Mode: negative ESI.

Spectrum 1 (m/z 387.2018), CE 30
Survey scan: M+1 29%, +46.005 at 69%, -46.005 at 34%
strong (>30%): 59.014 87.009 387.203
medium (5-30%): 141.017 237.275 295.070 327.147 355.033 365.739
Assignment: Ion formula probably C19H31O8-. This scan alone may not settle the call. (p = 0.90). Eluted at 1.1 min.
Peaks: 59.014 = C2H3O2-; 87.009 = C3H3O3-; 387.203 = C19H31O8- precursor

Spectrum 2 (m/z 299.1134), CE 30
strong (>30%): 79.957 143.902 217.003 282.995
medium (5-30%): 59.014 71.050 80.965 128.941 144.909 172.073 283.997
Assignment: Ion formula probably C14H19O7-. Another ion of the same compound would help confirm this. The spectrum may be mixed. Eluted at 1.1 min.

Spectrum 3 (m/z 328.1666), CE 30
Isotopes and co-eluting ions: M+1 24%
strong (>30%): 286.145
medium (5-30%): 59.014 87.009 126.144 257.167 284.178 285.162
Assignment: Mass differences fit HNCO to 285.162, CO2 to 284.178. Formula candidates: C18H22N3O3- (score 0.10, explains 49%). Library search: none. Eluted at 1.1 min.

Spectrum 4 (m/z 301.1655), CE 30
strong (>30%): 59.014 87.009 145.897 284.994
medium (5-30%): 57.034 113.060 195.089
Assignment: Ion formula probably C15H25O6-. (p = 0.74) The spectrum may be mixed. Eluted at 1.1 min.
Peaks: 57.034 = C3H5O-; 59.014 = C2H3O2-; 87.009 = C3H3O3-; 113.060 = C6H9O2-

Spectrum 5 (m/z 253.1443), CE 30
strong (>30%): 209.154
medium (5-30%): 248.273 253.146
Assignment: Likely formula C14H22O4 ([M-H]-, ion C14H21O4-). This scan alone may not settle the call. (p = 0.81) The spectrum may be mixed. Eluted at 1.1 min.
Peaks: 209.154 = C13H21O2-; 253.146 = C14H21O4- precursor
Chance of each structure for C14H22O4 [M-H]-: 23% C=C1C(=O)OC(CCCCCCCC)C1C(=O)O; 4% 4-methyl-2-octyl-5-oxo-2H-furan-3-carboxylic acid, CCCCCCCCC1OC(=O)C(C)=C1C(=O)O; 73% not listed

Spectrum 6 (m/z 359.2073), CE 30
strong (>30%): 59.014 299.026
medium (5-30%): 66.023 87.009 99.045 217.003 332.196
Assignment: Ion formula probably C18H31O7-. This scan alone may not settle the call. (p = 0.86) The spectrum may be mixed. Eluted at 1.1 min.
Peaks: 59.014 = C2H3O2-; 87.009 = C3H3O3-; 99.045 = C5H7O2-

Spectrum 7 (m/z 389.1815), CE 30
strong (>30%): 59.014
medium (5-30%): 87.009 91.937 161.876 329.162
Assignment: Ion formula probably C18H29O9-. (p = 0.63) The spectrum may be mixed. Eluted at 1.1 min.
Peaks: 59.014 = C2H3O2-; 87.009 = C3H3O3-

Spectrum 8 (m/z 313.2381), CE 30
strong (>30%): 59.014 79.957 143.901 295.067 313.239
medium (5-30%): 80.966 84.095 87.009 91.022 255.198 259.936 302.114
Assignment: Ion formula probably C18H33O4-. This scan alone may not settle the call. Some main peaks are unassigned, so the spectrum may be mixed. The spectrum may be mixed. Eluted at 1.1 min.

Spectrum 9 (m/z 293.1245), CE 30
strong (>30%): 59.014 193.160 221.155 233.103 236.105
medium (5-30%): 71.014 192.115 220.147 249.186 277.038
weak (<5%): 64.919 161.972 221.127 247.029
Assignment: Ion formula probably C12H21O8-. Another ion of the same compound would help confirm this. The spectrum may be mixed. Eluted at 1.1 min.

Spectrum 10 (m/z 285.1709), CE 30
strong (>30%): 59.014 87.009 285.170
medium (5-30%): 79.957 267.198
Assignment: Ion formula probably C15H25O5-. (p = 0.62) The spectrum may be mixed. Eluted at 1.1 min.
Peaks: 59.014 = C2H3O2-; 87.009 = C3H3O3-; 285.170 = C15H25O5- precursor

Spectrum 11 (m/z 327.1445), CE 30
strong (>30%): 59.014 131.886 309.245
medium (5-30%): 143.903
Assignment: Ion formula probably C16H23O7-. The spectrum may be mixed. Eluted at 1.1 min.

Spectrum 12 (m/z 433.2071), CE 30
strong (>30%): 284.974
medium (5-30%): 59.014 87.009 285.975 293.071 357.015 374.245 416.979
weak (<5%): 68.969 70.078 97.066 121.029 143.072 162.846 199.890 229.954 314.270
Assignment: Ion formula probably C20H33O10-. Another ion of the same compound would help confirm this. Some main peaks are unassigned, so the spectrum may be mixed. The spectrum may be mixed. Eluted at 1.1 min.

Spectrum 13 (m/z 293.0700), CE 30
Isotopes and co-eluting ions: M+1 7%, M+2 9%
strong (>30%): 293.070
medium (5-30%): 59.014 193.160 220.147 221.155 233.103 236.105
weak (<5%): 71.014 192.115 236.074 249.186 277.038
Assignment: No formula scored well. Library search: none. Eluted at 1.1 min.

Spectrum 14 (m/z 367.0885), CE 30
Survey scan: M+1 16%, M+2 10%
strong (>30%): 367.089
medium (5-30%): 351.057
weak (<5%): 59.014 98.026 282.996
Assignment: Reads as metal adduct ion. (p = 0.60). Eluted at 1.1 min.

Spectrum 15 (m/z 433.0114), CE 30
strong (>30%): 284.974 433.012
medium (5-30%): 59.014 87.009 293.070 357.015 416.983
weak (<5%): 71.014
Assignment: No formula scored well. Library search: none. Eluted at 1.1 min.

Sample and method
Organism or sample type: Caenorhabditis elegans
Instrument: Thermo Orbitrap ID-X Tribrid
Time: day 1 adult
Method: negative mode lipidomics, C18
Medium: NGM plates with OP50, 51 mM NaCl
Genotype: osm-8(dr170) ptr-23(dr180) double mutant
Material: whole worms (day 1 adults)
Run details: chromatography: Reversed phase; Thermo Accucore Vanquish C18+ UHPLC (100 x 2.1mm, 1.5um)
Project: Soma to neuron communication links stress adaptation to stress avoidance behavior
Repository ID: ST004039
